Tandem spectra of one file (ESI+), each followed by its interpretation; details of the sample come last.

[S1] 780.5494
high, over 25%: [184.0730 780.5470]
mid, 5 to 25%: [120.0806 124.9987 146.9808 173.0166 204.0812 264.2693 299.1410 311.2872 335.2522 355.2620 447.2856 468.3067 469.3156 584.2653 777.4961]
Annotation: Ion C44H79NO8P+, likely [M+H]+ of C44H78NO8P; structure open. Estimated probability 0.74. Elutes at 537 s.
Annotated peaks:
780.5470 = precursor
468.3067 = C22H47NO7P+
447.2856 = C23H44O6P+
264.2693 = C18H34N+
204.0812 = C15H10N+
184.0730 = C5H15NO4P+
124.9987 = C2H6O4P+
120.0806 = C8H10N+

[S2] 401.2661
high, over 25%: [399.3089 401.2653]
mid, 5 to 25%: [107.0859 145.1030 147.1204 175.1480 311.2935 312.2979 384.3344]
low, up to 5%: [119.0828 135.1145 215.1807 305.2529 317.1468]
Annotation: Best ion formula, uncertain: C23H38NaO4+. This scan alone may not settle the call. Elutes at 522 s.

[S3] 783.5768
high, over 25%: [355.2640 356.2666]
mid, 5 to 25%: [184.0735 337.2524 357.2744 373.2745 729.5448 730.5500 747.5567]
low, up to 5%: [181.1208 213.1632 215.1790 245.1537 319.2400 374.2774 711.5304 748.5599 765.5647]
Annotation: Tentatively CC(CCC(=O)O)C1CCC2C3C(O)CC4CC(OC(=O)CCC(C)C5CCC6C7C(O)CC8CC(O)CCC8(C)C7CC(O)C56C)CCC4(C)C3CCC12C or a related isomer (C48H78O8, [M+H]+). Estimated probability 0.51. Elutes at 521 s.
Annotated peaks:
765.5647 = C48H77O7+ loss of H2O
747.5567 = C48H75O6+ loss of 2 H2O
729.5448 = C48H73O5+ loss of 3 H2O
373.2745 = C24H37O3+
355.2640 = C24H35O2+
337.2524 = C24H33O+
245.1537 = C16H21O2+
213.1632 = C16H21+
184.0735 = C9H12O4+•
Structure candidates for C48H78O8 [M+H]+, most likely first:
CC(CCC(=O)O)C1CCC2C3C(O)CC4CC(OC(=O)CCC(C)C5CCC6C7C(O)CC8CC(O)CCC8(C)C7CC(O)C56C)CCC4(C)C3CCC12C (24%)
CC(CCC(=O)OC1CCC2(C)C(C1)CC(O)C1C2CC(O)C2(C)C(C(C)CCC(=O)O)CCC12)C1CCC2C3CCC4CC(O)CCC4(C)C3CC(O)C12C (12%)
CC(CCC(=O)OC1CCC2(C)C(C1)CC(O)C1C2CC(O)C2(C)C(C(C)CCC(=O)O)CCC12)C1CCC2C3C(O)CC4CC(O)CCC4(C)C3CCC12C (7%)
other (57%)

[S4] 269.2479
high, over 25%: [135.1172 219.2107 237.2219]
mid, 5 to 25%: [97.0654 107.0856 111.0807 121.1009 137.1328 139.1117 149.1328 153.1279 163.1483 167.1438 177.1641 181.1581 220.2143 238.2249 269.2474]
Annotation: Ion formula C17H33O2+; adduct and structure open. Estimated probability 1.00. Elutes at 509 s.
Annotated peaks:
269.2474 = precursor
237.2219 = C16H29O+ loss of CH4O
219.2107 = C16H27+ loss of CH6O2
181.1581 = C12H21O+ loss of C5H12O
167.1438 = C11H19O+ loss of C6H14O
153.1279 = C10H17O+ loss of C7H16O
139.1117 = C9H15O+ loss of C8H18O
137.1328 = C10H17+ loss of C7H16O2
135.1172 = C10H15+ loss of C7H18O2
121.1009 = C9H13+ loss of C8H20O2
111.0807 = C7H11O+ loss of C10H22O
107.0856 = C8H11+ loss of C9H22O2
97.0654 = C6H9O+ loss of C11H24O

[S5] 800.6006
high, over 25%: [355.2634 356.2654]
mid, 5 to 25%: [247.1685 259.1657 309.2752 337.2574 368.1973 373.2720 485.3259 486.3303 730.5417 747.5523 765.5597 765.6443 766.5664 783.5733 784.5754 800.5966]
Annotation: Ion C48H82NO8+, likely [M+NH4]+ of C48H78O8; structure open. Estimated probability 0.70. Elutes at 520 s.
Annotated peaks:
800.5966 = precursor
783.5733 = C48H79O8+ loss of NH3
766.5664 = C47H76NO7+ loss of CH6O
747.5523 = C48H75O6+ loss of 2 H2O + NH3
730.5417 = C47H72NO5+ loss of CH10O3
485.3259 = C30H45O5+
373.2720 = C24H37O3+
355.2634 = C24H35O2+
337.2574 = C17H37O6+
247.1685 = C16H23O2+
Structure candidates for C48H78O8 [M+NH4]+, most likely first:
CC(CCC(=O)O)C1CCC2C3C(O)CC4CC(OC(=O)CCC(C)C5CCC6C7C(O)CC8CC(O)CCC8(C)C7CC(O)C56C)CCC4(C)C3CCC12C (30%)
CC(CCC(=O)OC1CCC2(C)C(C1)CC(O)C1C2CC(O)C2(C)C(C(C)CCC(=O)O)CCC12)C1CCC2C3C(O)CC4CC(O)CCC4(C)C3CCC12C (19%)
CC(CCC(=O)OC1CCC2(C)C(C1)CC(O)C1C2CC(O)C2(C)C(C(C)CCC(=O)O)CCC12)C1CCC2C3CCC4CC(O)CCC4(C)C3CC(O)C12C (5%)
other (46%)

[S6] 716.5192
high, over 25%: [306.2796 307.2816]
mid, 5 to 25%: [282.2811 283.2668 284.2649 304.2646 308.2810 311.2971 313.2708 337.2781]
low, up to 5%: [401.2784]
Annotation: Tentatively LNAPE 16:0/N-18:2, CCCCCC=CCC=CCCCCCCCC(=O)NCCOP(=O)(O)OCC(O)COC(=O)CCCCCCCCCCCCCCC or a related isomer (C39H74NO8P, [M+H]+). This scan alone may not settle the call. Estimated probability 0.57. Elutes at 516 s.
Annotated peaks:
306.2796 = C20H36NO+
304.2646 = C20H34NO+
Structure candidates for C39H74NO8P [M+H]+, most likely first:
LNAPE 16:0/N-18:2, CCCCCC=CCC=CCCCCCCCC(=O)NCCOP(=O)(O)OCC(O)COC(=O)CCCCCCCCCCCCCCC (29%)
CCCCCC=CCC=CCCCCCCCC(=O)NCCOP(=O)(O)OCC(COCCCCCCCCCCCCCC)OC(C)=O (11%)
CCCCCC=CCC=CCCCCCCCC(=O)NCCOP(=O)(O)OCC(COCCCCCCCCCCC(C)C)OC(=O)CC (8%)
other (52%)

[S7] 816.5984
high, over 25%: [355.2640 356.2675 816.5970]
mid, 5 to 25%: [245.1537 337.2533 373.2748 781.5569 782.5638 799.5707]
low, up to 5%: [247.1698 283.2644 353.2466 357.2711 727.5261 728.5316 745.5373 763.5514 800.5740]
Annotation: Ion C48H82NO9+, likely [M+NH4]+ of C48H78O9; structure open. Estimated probability 0.72. Elutes at 509 s.
Annotated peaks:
816.5970 = precursor
799.5707 = C48H79O9+ loss of NH3
781.5569 = C48H77O8+ loss of H2O + NH3
745.5373 = C48H73O6+ loss of H9NO3
373.2748 = C24H37O3+
355.2640 = C24H35O2+
337.2533 = C24H33O+
283.2644 = C18H35O2+
245.1537 = C16H21O2+
Structure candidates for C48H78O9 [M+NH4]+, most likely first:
CC(CCC(=O)OC1CCC2(C)C(C1)CC(O)C1C2CC(O)C2(C)C(C(C)CCC(=O)O)CCC12)C1CCC2C3C(O)CC4CC(O)CCC4(C)C3CC(O)C12C (38%)
CC(CCC(=O)OC(=O)CCC(C)C1CCC2C3C(O)CC4CC(O)CCC4(C)C3CC(O)C12C)C1CCC2C3C(O)CC4CC(O)CCC4(C)C3CC(O)C12C (9%)
CC(CCC(=O)O)C1CCC2C3C(O)CC4CCCC(C5CC(O)CC6CC(O)C7C8CCC(C(C)CCC(=O)O)C8(C)C(O)CC7C65C)C4(C)C3CC(O)C12C (6%)
other (47%)

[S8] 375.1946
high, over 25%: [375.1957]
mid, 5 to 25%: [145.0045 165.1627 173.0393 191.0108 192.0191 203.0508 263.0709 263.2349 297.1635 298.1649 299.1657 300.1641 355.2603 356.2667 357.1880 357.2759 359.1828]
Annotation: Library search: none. No formula scored well. Neutral losses: C2H5NO2 to 300.1641. Elutes at 538 s.

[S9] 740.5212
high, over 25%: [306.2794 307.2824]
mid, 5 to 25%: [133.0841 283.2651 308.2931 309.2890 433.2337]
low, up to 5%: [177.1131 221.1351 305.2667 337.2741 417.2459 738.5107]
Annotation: Tentatively LNAPE 18:2/N-18:2, CCCCCC=CCC=CCCCCCCCC(=O)NCCOP(=O)(O)OCC(O)COC(=O)CCCCCCCC=CCC=CCCCCC or a related isomer (C41H74NO8P, [M+H]+). Estimated probability 0.59. Elutes at 512 s.
Annotated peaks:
433.2337 = C21H38O7P+
337.2741 = C21H37O3+
308.2931 = C20H38NO+
306.2794 = C20H36NO+
Structure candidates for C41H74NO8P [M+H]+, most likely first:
LNAPE 18:2/N-18:2, CCCCCC=CCC=CCCCCCCCC(=O)NCCOP(=O)(O)OCC(O)COC(=O)CCCCCCCC=CCC=CCCCCC (59%)
other (41%)

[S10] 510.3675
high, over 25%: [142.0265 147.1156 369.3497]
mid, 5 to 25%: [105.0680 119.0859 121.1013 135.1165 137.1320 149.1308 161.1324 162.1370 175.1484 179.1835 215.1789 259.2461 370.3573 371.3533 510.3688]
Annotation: [M+H]+ of C29H52NO4P; best candidate, uncertain: CC(C)CCCC(C)C1CCC2C3CC=C4CC(OP(=O)(O)OCCN)CCC4(C)C3CCC12C. Likely class: Steroids and steroid derivatives. Estimated probability 0.56. Elutes at 530 s.
Annotated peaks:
510.3688 = precursor
369.3497 = C27H45+ loss of C2H8NO4P
215.1789 = C16H23+
175.1484 = C13H19+
161.1324 = C12H17+
142.0265 = C2H9NO4P+
137.1320 = C10H17+
135.1165 = C10H15+
121.1013 = C9H13+
119.0859 = C9H11+
Structure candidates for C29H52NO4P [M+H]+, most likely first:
CC(C)CCCC(C)C1CCC2C3CC=C4CC(OP(=O)(O)OCCN)CCC4(C)C3CCC12C (56%)
CC(C)CCCC(C)C1CCC2C3CC=C4CC(NCCOP(=O)(O)O)CCC4(C)C3CCC12C (in silico) (4%)
other (40%)

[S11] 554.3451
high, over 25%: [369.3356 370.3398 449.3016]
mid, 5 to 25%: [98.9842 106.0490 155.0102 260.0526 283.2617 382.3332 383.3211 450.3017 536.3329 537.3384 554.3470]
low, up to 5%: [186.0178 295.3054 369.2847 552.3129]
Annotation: Likely the lipid LPS 20:0 (C26H52NO9P, [M+H]+). Estimated probability 0.73. Elutes at 521 s.
Annotated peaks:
554.3470 = precursor
536.3329 = C26H51NO8P+ loss of H2O
449.3016 = C23H46O6P+ loss of C3H7NO3
382.3332 = C23H44NO3+ loss of C3H9O6P
369.3356 = C23H45O3+ loss of C3H8NO6P
283.2617 = C18H35O2+
260.0526 = C6H15NO8P+
155.0102 = C3H8O5P+
106.0490 = C3H8NO3+
98.9842 = H4O4P+

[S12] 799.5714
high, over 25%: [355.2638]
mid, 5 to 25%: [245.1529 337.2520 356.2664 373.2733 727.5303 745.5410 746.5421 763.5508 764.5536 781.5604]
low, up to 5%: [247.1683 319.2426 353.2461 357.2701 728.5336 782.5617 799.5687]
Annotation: Tentatively CC(CCC(=O)OC1CCC2(C)C(C1)CC(O)C1C2CC(O)C2(C)C(C(C)CCC(=O)O)CCC12)C1CCC2C3C(O)CC4CC(O)CCC4(C)C3CC(O)C12C or a related isomer (C48H78O9, [M+H]+). Estimated probability 0.52. Elutes at 507 s.
Annotated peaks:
799.5687 = precursor
781.5604 = C48H77O8+ loss of H2O
763.5508 = C48H75O7+ loss of 2 H2O
745.5410 = C48H73O6+ loss of 3 H2O
727.5303 = C48H71O5+ loss of H8O4
373.2733 = C24H37O3+
355.2638 = C24H35O2+
337.2520 = C24H33O+
245.1529 = C16H21O2+
Structure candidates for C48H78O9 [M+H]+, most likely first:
CC(CCC(=O)OC1CCC2(C)C(C1)CC(O)C1C2CC(O)C2(C)C(C(C)CCC(=O)O)CCC12)C1CCC2C3C(O)CC4CC(O)CCC4(C)C3CC(O)C12C (35%)
CC(CCC(=O)OC(=O)CCC(C)C1CCC2C3C(O)CC4CC(O)CCC4(C)C3CC(O)C12C)C1CCC2C3C(O)CC4CC(O)CCC4(C)C3CC(O)C12C (7%)
other (58%)

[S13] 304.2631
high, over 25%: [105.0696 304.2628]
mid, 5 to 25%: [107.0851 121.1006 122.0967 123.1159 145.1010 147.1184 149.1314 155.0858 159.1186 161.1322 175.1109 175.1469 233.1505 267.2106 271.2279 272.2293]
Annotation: Best ion formula, uncertain: C20H34NO+. Estimated probability 0.87. Elutes at 528 s.
Annotated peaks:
304.2628 = precursor
271.2279 = C19H29N+•
175.1109 = C12H15O+ loss of C8H19N
161.1322 = C12H17+ loss of C8H17NO
155.0858 = C12H11+ loss of C8H23NO
149.1314 = C11H17+ loss of C9H17NO
145.1010 = C11H13+ loss of C9H21NO
123.1159 = C9H15+ loss of C11H19NO
122.0967 = C8H12N+ loss of C12H22O
121.1006 = C9H13+ loss of C11H21NO
107.0851 = C8H11+ loss of C12H23NO
105.0696 = C8H9+ loss of C12H25NO
Structure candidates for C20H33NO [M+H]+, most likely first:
COC1CCC2(C)C(=CCC3C2CCC2(C)C(N)CCC32)C1 (13%)
CNC1CCC2C3CCC4CC(O)C=CC4(C)C3CCC12C (11%)
CNC1CCC2C3CCC4=CC(O)CCC4(C)C3CCC12C (5%)
CNC1CCC2C3CC=C4CC(O)CCC4(C)C3CCC12C (in silico) (4%)
other (67%)

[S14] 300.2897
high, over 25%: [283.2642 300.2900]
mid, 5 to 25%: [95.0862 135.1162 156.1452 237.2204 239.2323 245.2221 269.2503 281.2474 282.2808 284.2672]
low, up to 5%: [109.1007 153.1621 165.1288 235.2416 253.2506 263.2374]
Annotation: Tentatively Palmitoylethanolamide, CCCCCCCCCCCCCCCC(=O)NCCO or a related isomer (C18H37NO2, [M+H]+). Estimated probability 0.58. Elutes at 510 s.
Annotated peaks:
300.2900 = precursor
283.2642 = C18H35O2+ loss of NH3
282.2808 = C18H36NO+ loss of H2O
237.2204 = C16H29O+ loss of C2H9NO
235.2416 = C17H31+ loss of CH7NO2
135.1162 = C10H15+ loss of C8H23NO2
109.1007 = C8H13+ loss of C10H25NO2
95.0862 = C7H11+
Structure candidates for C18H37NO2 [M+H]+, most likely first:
Palmitoylethanolamide, CCCCCCCCCCCCCCCC(=O)NCCO (23%)
N-(3-hydroxypropyl)pentadecanamide, CCCCCCCCCCCCCCC(=O)NCCCO (3%)
other (74%)

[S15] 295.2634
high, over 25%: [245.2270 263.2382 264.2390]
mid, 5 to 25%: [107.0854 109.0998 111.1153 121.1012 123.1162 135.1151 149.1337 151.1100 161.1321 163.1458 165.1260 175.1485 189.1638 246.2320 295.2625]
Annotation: Ion formula C19H35O2+; adduct and structure open. This scan alone may not settle the call. Estimated probability 0.97. Elutes at 534 s.
Annotated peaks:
295.2625 = precursor
263.2382 = C18H31O+ loss of CH4O
245.2270 = C18H29+ loss of CH6O2
161.1321 = C12H17+ loss of C7H18O2
123.1162 = C9H15+ loss of C10H20O2
121.1012 = C9H13+ loss of C10H22O2
107.0854 = C8H11+ loss of C11H24O2

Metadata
Source: Homo sapiens
Mass spectrometer: maXis
Study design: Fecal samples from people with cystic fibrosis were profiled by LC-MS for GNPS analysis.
This injection: material: feces; clinical group: cystic fibrosis
Study: CF Fecal study
MassIVE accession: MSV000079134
